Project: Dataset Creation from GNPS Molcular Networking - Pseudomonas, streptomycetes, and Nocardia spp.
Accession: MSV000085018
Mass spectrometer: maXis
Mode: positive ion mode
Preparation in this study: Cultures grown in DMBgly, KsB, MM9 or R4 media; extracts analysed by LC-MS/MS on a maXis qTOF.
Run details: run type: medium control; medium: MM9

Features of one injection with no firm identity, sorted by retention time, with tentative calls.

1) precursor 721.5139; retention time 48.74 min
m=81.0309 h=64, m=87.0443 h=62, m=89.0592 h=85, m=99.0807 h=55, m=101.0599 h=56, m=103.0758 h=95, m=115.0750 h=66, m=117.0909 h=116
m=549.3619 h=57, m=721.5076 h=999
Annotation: Ion formula probably C36H74NaO12+.
Annotated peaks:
  m/z 721.5076 C36H74NaO12+ precursor
  m/z 549.3619 C26H54NaO10+ (loss of C10H20O2)
  m/z 117.0909 C6H13O2+
  m/z 115.0750 C6H11O2+
  m/z 103.0758 C5H11O2+
  m/z 101.0599 C5H9O2+
  m/z 99.0807 C6H11O+
  m/z 89.0592 C4H9O2+
  m/z 87.0443 C4H7O2+
  m/z 81.0309 C3H6NaO+

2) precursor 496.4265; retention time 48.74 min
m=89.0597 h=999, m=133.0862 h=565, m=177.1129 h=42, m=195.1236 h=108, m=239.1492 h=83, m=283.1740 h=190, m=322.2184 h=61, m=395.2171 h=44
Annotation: Likely formula C26H54O7 ([M+NH4]+, ion C26H58NO7+).
Ranked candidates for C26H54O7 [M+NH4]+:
  3,6,9,12,15,18-Hexaoxadotriacontan-1-ol, CCCCCCCCCCCCCCOCCOCCOCCOCCOCCOCCO (30%)
  CCCCCCCCCCCCC(C)OCCOCCOCCOCCOCCOCCO (in silico) (7%)
  something else (63%)
Annotated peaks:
  m/z 239.1492 C10H23O6+
  m/z 195.1236 C8H19O5+

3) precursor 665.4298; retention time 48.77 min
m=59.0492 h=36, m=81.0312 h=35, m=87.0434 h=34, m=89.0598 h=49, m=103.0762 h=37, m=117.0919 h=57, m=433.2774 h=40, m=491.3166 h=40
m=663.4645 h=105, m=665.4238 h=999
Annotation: Low-mass fragments fit 89.0598 C4H9O2+, 59.0492 C3H7O+. Commonly read as 89.0598 (polyethylene glycol unit), though other structures fit. Formula: undetermined. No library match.
